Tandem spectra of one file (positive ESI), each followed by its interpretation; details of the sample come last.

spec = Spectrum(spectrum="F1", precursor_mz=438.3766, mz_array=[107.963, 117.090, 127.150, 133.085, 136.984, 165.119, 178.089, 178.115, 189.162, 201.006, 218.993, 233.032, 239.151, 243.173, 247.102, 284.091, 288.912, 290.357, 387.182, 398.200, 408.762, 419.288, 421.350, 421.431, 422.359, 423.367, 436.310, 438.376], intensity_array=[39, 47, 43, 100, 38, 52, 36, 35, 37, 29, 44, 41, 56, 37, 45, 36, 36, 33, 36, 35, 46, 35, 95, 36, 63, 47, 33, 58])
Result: Tentative composition C23H52NO6+. A better scan would help confirm this. Much of the strong signal is not assigned to this ion. Retention 413 s.

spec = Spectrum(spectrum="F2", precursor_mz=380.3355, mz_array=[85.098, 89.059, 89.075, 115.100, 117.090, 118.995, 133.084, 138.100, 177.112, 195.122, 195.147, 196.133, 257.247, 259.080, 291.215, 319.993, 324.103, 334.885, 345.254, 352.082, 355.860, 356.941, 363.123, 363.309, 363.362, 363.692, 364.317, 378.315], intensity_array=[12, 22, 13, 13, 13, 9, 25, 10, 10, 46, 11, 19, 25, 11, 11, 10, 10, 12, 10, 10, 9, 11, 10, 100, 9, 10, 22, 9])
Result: Likely 3,6,9,12-Tetraoxatetracosan-1-ol, CCCCCCCCCCCCOCCOCCOCCOCCO or a close isomer (C20H42O5, [M+NH4]+). (p = 0.79). Retention 413 s.
Peaks:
- 117.090: C6H13O2+
- 195.122: C8H19O5+ (C12H27N lost)
- 363.309: C20H43O5+ (NH3 lost)
Ranked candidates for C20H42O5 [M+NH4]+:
- 3,6,9,12-Tetraoxatetracosan-1-ol, CCCCCCCCCCCCOCCOCCOCCOCCO 79%
- not listed 21%

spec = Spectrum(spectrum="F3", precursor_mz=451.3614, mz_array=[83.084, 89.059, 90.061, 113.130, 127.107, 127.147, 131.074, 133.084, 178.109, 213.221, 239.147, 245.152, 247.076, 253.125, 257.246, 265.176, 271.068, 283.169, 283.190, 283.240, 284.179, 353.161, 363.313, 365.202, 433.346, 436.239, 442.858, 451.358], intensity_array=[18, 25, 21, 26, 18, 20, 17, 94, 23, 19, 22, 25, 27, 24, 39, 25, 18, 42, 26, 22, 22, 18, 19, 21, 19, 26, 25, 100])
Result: Tentative composition C24H51O7+. A better scan would help confirm this. Much of the strong signal is not assigned to this ion. Retention 413 s.

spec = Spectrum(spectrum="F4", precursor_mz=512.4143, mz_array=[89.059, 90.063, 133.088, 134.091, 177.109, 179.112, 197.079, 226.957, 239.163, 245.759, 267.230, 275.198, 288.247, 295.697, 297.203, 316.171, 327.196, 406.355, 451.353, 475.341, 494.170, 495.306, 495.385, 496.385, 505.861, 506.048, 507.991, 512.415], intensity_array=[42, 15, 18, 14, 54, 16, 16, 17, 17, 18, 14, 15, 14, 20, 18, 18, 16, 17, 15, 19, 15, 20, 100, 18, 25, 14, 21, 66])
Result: Tentative composition C26H58NO8+. A better scan would help confirm this. Much of the strong signal is not assigned to this ion. Retention 414 s.

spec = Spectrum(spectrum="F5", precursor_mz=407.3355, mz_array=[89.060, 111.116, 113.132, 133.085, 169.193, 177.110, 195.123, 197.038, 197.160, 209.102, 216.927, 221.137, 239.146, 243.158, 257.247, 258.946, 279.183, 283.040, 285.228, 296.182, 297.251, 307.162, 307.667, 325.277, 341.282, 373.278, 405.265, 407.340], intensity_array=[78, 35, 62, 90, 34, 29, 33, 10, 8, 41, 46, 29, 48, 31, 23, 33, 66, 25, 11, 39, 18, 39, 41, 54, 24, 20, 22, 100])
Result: [M+H]+ of C22H46O6; a weak lead is Laureth-5, CCCCCCCCCCCCOCCOCCOCCOCCOCCO or something close to it. Retention 414 s.

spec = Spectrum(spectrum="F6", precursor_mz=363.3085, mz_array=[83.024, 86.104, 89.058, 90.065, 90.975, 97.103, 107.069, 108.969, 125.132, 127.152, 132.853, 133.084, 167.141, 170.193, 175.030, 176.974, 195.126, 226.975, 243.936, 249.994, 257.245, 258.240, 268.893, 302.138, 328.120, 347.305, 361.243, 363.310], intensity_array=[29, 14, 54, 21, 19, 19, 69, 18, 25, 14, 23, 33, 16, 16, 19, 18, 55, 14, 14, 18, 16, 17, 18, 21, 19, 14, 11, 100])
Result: Ion formula C20H43O5+; adduct and structure open. A better scan would help confirm this. Much of the strong signal is not assigned to this ion. Retention 414 s.

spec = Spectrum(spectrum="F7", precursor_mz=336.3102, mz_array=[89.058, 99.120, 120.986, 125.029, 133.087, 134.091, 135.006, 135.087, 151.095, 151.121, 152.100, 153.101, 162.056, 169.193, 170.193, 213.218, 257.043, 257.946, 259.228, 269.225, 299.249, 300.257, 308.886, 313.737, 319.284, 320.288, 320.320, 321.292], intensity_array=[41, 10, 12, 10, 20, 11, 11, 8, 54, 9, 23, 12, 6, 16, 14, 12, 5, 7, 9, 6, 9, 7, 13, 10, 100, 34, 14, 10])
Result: [M+NH4]+ of C18H38O4; a weak lead is Triethylene Glycol Monododecyl Ether, CCCCCCCCCCCCOCCOCCOCCO or something close to it. A better scan would help confirm this. (p = 0.56). Retention 415 s.
Peaks:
- 151.095: C6H15O4+ (C12H27N lost)
- 259.228: C15H31O3+ (C3H11NO lost)
- 319.284: C18H39O4+ (NH3 lost)
Ranked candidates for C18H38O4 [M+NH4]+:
- Triethylene Glycol Monododecyl Ether, CCCCCCCCCCCCOCCOCCOCCO 56%
- not listed 44%

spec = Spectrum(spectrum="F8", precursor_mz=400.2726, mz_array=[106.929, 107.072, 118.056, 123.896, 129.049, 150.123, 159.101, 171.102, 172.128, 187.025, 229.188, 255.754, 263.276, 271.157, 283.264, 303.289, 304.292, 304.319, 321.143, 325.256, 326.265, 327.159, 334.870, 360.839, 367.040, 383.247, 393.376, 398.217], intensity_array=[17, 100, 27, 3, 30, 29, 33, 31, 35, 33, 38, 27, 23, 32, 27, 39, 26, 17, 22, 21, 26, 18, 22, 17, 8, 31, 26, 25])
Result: Tentative composition C18H42NO6S+. A better scan would help confirm this. Retention 417 s.

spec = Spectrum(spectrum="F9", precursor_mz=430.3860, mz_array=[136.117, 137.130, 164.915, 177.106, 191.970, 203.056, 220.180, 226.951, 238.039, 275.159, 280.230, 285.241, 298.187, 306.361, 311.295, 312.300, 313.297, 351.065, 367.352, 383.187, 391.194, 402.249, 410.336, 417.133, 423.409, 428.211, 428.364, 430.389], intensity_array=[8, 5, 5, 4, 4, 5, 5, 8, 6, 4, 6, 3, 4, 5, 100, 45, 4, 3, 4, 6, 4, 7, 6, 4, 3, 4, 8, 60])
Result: [M]+ of C25H52NO4; a weak lead is bis(2-hydroxyethyl)-methyl-(2-octadecanoyloxyethyl)azanium, CCCCCCCCCCCCCCCCCC(=O)OCC[N+](C)(CCO)CCO or something close to it. A better scan would help confirm this. (p = 0.53). Retention 417 s.
Peaks:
- 311.295: C20H39O2+ (C5H13NO2 lost)
- 430.389: C25H52NO4+ precursor
Ranked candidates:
- bis(2-hydroxyethyl)-methyl-(2-octadecanoyloxyethyl)azanium, CCCCCCCCCCCCCCCCCC(=O)OCC[N+](C)(CCO)CCO as [M]+ 53%
- 2-(2-prop-2-enoxyethoxy)ethyl octadecanoate, C=CCOCCOCCOC(=O)CCCCCCCCCCCCCCCCC as [M+NH4]+ 3%
- 2-[2-[2-(methylamino)ethoxy]ethoxy]ethyl octadecanoate, CCCCCCCCCCCCCCCCCC(=O)OCCOCCOCCNC as [M+H]+ 3%
- not listed 41%

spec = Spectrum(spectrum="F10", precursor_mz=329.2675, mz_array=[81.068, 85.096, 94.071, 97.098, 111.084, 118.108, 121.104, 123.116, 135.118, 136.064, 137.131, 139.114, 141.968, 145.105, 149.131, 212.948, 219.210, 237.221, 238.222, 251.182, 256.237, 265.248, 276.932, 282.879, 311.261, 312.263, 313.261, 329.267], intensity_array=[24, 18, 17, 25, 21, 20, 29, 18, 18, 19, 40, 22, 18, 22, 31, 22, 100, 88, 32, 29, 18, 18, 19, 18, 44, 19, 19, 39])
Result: Tentatively the lipid MG 16:1 (C19H36O4, [M+H]+). Much of the strong signal is not assigned to this ion. Retention 420 s.

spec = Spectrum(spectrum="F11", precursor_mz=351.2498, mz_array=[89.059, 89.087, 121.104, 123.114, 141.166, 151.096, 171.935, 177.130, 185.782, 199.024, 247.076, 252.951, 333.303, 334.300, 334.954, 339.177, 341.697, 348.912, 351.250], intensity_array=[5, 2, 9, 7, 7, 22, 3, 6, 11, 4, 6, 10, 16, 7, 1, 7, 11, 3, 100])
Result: Ion formula C19H36NaO4+; adduct and structure open. This ion alone may not settle the call. Retention 421 s.

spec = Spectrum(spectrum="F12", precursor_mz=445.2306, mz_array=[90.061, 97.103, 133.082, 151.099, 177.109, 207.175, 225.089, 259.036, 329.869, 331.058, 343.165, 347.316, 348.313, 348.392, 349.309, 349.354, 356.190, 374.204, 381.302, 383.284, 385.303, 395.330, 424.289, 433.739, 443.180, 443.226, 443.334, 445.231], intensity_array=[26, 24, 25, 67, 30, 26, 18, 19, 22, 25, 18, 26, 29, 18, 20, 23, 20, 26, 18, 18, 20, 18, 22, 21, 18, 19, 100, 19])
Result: Tentative composition C20H39NaO7P+. This ion alone may not settle the call. Much of the strong signal is not assigned to this ion. Retention 421 s.

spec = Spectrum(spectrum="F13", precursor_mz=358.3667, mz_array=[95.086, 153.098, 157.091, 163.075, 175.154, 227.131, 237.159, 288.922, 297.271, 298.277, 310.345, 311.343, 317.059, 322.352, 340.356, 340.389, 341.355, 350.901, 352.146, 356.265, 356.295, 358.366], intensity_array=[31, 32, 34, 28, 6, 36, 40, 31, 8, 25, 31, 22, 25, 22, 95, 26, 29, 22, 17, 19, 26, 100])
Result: Tentative composition C22H48NO2+. A better scan would help confirm this. Much of the strong signal is not assigned to this ion. Retention 424 s.

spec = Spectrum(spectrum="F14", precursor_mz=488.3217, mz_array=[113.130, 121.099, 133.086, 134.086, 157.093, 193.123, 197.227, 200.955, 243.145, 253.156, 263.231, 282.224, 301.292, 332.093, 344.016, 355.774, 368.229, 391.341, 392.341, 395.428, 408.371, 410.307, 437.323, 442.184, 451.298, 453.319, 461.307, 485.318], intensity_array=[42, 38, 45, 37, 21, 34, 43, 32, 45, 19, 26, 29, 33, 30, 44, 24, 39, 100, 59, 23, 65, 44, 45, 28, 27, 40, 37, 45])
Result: Tentative composition C22H50NO8S+. A better scan would help confirm this. Retention 427 s.

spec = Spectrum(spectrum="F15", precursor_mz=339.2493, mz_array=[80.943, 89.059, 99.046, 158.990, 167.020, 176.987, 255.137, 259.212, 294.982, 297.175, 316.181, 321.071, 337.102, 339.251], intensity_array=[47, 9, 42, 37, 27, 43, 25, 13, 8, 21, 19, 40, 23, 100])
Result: Ion formula C18H36NaO4+; adduct and structure open. This ion alone may not settle the call. Much of the strong signal is not assigned to this ion. Retention 427 s.

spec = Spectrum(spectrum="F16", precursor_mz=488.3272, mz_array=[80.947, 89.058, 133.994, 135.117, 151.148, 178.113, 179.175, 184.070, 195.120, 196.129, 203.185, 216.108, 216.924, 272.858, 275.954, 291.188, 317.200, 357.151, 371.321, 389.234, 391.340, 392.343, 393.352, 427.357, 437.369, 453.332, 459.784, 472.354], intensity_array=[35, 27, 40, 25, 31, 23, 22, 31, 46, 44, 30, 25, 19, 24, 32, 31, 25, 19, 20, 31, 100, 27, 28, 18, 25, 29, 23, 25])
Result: By mass alone: 151.148 C11H19+, 135.117 C10H15+, 89.058 C4H9O2+. Formula: undetermined. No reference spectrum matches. Retention 428 s.

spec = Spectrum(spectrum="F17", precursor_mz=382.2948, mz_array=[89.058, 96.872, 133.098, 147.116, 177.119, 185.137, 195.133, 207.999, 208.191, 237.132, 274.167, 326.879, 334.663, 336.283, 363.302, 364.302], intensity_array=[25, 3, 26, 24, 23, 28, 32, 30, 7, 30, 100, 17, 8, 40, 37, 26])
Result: Tentative composition C22H40NO4+. Much of the strong signal is not assigned to this ion. Retention 428 s.

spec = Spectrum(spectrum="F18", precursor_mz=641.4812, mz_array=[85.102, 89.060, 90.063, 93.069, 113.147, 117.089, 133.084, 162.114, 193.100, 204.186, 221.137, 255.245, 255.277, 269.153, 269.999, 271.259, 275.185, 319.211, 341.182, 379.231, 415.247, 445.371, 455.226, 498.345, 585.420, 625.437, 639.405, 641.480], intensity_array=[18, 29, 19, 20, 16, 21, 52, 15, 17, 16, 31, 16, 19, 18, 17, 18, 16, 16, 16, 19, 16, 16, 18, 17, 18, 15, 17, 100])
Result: Tentative composition C33H69O11+. Much of the strong signal is not assigned to this ion. Retention 430 s.

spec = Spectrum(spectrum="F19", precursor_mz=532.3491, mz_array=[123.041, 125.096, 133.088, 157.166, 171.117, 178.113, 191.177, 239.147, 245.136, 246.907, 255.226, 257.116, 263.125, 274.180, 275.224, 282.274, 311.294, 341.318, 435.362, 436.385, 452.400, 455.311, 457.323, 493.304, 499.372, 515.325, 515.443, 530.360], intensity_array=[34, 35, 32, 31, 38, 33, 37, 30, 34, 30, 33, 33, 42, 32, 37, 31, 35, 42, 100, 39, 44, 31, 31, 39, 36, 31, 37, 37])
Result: Tentative composition C24H54NO9S+. A better scan would help confirm this. Retention 431 s.

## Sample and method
Source: Homo sapiens
Instrument: maXis
Run details: material: skin swab, Face; method: C18 positive ESI, maXis Q-TOF; time: week 1.5; clinical group: healthy; treatment: no beauty products
Project: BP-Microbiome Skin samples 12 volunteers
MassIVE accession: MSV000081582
